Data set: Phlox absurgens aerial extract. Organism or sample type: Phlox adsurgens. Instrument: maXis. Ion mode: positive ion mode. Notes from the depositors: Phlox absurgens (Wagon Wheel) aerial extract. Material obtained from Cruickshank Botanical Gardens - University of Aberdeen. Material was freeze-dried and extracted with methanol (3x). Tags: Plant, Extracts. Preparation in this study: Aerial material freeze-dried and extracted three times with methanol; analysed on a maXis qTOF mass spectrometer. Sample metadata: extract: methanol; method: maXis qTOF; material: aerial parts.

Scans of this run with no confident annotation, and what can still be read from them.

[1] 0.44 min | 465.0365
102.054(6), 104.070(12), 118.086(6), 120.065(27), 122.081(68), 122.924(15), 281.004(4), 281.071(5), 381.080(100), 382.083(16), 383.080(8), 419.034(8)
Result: Low-mass fragments fit 122.081 C4H12NO3+, 120.065 C4H10NO3+, 118.086 C5H12NO2+, 104.070 C4H10NO2+. No formula scored well. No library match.

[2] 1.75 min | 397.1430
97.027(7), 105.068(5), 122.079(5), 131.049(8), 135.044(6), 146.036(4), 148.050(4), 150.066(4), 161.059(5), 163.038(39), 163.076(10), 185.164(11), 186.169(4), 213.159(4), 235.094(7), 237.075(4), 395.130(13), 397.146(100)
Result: Precursor loses C6H10O5 to 235.094. No formula scored well. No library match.

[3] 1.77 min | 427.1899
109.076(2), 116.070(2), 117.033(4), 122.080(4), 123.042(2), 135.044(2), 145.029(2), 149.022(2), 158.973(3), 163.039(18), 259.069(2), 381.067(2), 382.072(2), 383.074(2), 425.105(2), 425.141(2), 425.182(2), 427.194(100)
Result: Low-mass fragments fit 122.080 C4H12NO3+, 116.070 C5H10NO2+, 109.076 C6H9N2+. No formula scored well. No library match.
